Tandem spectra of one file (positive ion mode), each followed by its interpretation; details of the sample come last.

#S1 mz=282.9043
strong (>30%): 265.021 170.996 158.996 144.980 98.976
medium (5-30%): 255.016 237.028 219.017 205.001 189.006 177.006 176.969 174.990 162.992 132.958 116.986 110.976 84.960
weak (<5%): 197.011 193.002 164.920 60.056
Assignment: Likely inorganic or metal-containing ion. A better scan would help confirm this. Estimated probability 0.72. Elutes at 85 s.

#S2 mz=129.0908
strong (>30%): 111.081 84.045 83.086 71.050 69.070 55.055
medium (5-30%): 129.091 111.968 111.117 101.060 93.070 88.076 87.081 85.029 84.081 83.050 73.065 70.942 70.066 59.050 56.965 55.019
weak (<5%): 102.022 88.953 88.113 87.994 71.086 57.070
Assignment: Losses from the precursor: H2O to 111.081, CH2O2 to 83.086, C2H6O to 83.050, C2H4O2 to 69.070. Fragments with one fitting formula: 111.081 C7H11O+, 101.060 C5H9O2+, 88.076 C4H10NO+, 87.081 C5H11O+, 85.029 C4H5O2+, 84.081 C5H10N+, 84.045 C4H6NO+, 83.086 C6H11+, 83.050 C5H7O+, 73.065 C4H9O+, 71.050 C4H7O+, 70.066 C4H8N+, 69.070 C5H9+, 59.050 C3H7O+, 55.055 C4H7+, 55.019 C3H3O+. Possible markers: 84.081 (lysine or pipecolate immonium), 84.045 (glutamate or glutamine fragment). Elutes at 87 s.

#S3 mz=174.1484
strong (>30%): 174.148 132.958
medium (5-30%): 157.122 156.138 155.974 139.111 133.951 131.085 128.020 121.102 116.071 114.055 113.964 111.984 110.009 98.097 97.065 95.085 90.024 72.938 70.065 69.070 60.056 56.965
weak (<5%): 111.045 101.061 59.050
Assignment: The ion is C9H20NO2+. Elutes at 88 s.

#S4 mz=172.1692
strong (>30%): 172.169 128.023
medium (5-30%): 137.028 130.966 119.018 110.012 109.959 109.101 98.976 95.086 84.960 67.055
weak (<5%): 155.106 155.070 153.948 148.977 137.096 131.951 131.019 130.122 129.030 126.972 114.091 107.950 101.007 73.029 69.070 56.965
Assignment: The ion is C10H22NO+. Some main peaks are unassigned, so the spectrum may be mixed. Elutes at 89 s.

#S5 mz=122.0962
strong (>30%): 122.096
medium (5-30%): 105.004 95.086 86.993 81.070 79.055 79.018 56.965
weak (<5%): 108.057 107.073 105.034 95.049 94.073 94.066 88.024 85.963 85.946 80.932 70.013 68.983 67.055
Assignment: The ion is C8H12N+. A better scan would help confirm this. Elutes at 93 s.

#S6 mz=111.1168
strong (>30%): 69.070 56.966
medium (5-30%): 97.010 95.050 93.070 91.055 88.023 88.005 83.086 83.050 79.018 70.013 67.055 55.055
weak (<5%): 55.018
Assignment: The ion is C8H15+. Elutes at 94 s.

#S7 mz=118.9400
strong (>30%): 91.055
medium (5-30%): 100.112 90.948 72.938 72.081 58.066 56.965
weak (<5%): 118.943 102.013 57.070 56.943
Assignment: Not annotated. Elutes at 94 s.

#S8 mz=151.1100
strong (>30%): 109.065 [C7H9O+ (C3H6 lost)] 73.065 [C4H9O+ (C6H6 lost)]
medium (5-30%): 151.111 [C10H15O+ (precursor)] 135.101 133.101 [C10H13+ (H2O lost)] 128.023 123.080 [C8H11O+ (C2H4 lost)] 119.018 110.068 109.101 [C8H13+ (C2H2O lost)] 107.086 [C8H11+ (C2H4O lost)] 93.070 [C7H9+ (C3H6O lost)] 89.060 81.070 [C6H9+ (C4H6O lost)] 59.050 [C3H7O+ (C7H8 lost)]
weak (<5%): 132.958 117.091 95.050 [C6H7O+ (C4H8 lost)] 91.055 [C7H7+ (C3H8O lost)] 67.055 [C5H7+ (C5H8O lost)]
Assignment: Ion C10H15O+, likely [M+H]+ of C10H14O; structure open. Estimated probability 0.79. Elutes at 94 s.
Chance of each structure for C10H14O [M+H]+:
2-Methyl-5-(prop-1-en-2-yl)cyclohex-3-enone, C=C(C)C1C=CC(C)C(=O)C1, p=43%
1s-(-)-Verbenone, CC1=CC(=O)C2CC1C2(C)C, p=9%
Carvone, C=C(C)C1CC=C(C)C(=O)C1, p=4%
not listed, p=44%

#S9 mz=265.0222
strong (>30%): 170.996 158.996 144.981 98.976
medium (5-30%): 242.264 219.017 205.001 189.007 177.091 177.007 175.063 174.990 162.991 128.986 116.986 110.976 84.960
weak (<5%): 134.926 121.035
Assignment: Reads as calcium adduct ion (CaC7H13O8+). Estimated probability 0.97. Elutes at 95 s.

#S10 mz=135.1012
strong (>30%): 73.065 [C4H9O+ (*CCOCC)]
medium (5-30%): 107.050 89.060 [C4H9O2+ (C2H6O lost)]
Assignment: [M+H]+ of C6H14O3, probably 2-(2-Ethoxyethoxy)ethanol, CCOCCOCCO. Class: Organooxygen compounds. Estimated probability 0.80. Elutes at 95 s.
Chance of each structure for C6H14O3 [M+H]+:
2-(2-Ethoxyethoxy)ethanol, CCOCCOCCO, p=80%
not listed, p=20%

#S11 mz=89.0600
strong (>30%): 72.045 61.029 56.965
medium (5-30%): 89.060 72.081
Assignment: The ion is C4H9O2+. A better scan would help confirm this. Some main peaks are unassigned, so the spectrum may be mixed. Elutes at 96 s.

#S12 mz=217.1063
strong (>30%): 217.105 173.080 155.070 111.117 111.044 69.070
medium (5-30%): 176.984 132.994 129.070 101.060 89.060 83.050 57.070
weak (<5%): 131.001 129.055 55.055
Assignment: Tentative formulas, best first: C10H17O5+ (score 0.89, explains 86%). The first would be C10H16O5 as [M+H]+. Assuming C10H17O5+: fragments: 173.080 C8H13O4+, 155.070 C8H11O3+, 129.055 C6H9O3+, 111.117 C8H15+, 111.044 C6H7O2+, 101.060 C5H9O2+, 89.060 C4H9O2+, 83.050 C5H7O+, 69.070 C5H9+, 57.070 C4H9+, 55.055 C4H7+. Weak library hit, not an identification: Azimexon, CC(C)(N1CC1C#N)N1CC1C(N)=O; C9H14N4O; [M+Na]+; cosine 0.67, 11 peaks. Elutes at 97 s.

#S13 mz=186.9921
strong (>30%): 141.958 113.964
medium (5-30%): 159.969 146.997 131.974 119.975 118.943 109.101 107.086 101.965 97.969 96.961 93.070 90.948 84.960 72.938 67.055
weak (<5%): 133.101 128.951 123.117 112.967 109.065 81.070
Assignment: Likely inorganic or metal-containing ion. Estimated probability 0.80. Elutes at 99 s.

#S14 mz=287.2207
strong (>30%): 135.080 [C9H11O+] 119.085 [C9H11+] 111.117 [C8H15+] 69.070 [C5H9+]
medium (5-30%): 160.976 124.999 107.049 [C7H7O+] 98.984 95.049 [C6H7O+] 91.054 [C7H7+]
weak (<5%): 166.193
Assignment: [M+H]+ of C16H30O4, probably 2,2,4-Trimethyl-1,3-pentadienol diisobutyrate, CC(C)C(=O)OCC(C)(C)C(OC(=O)C(C)C)C(C)C. Estimated probability 0.81. Elutes at 99 s.
Chance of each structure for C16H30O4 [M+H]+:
2,2,4-Trimethyl-1,3-pentadienol diisobutyrate, CC(C)C(=O)OCC(C)(C)C(OC(=O)C(C)C)C(C)C, p=81%
not listed, p=19%

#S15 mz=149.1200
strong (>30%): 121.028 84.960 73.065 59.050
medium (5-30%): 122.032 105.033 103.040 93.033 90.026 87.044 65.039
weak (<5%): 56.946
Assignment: No confident match or formula. Elutes at 99 s.

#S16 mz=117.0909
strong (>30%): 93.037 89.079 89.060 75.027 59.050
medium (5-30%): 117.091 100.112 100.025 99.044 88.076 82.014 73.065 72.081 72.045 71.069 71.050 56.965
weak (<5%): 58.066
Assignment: The ion is C6H13O2+. Some main peaks are unassigned, so the spectrum may be mixed. Elutes at 100 s.

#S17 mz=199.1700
strong (>30%): 111.117 [C8H15+ (C4H8O2 lost)] 69.070 [C5H9+]
medium (5-30%): 128.042 86.032 85.029 [C4H5O2+] 83.086 [C6H11+] 74.097 69.034 [C4H5O+]
weak (<5%): 163.148 [C12H19+ (2 H2O lost)] 113.964 100.076 55.055 [C4H7+]
Assignment: Ion C12H23O2+, likely [M+H]+ of C12H22O2; structure open. Estimated probability 0.88. Elutes at 101 s.

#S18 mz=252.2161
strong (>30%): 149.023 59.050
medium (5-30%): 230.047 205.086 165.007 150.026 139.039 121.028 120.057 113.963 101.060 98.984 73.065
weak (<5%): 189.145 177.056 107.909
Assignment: Unassigned. Elutes at 101 s.

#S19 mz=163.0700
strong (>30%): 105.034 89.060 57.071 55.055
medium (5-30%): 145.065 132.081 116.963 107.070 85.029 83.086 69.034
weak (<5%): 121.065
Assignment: Fragments with one fitting formula: 107.070 C4H11O3+, 89.060 C4H9O2+, 85.029 C4H5O2+. Possible markers: 89.060 (polyethylene glycol unit). Elutes at 102 s.

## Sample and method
The study covers: Bacteria, Fungi
Instrument: Q Exactive Plus
Material: building material coupon swab
Setting: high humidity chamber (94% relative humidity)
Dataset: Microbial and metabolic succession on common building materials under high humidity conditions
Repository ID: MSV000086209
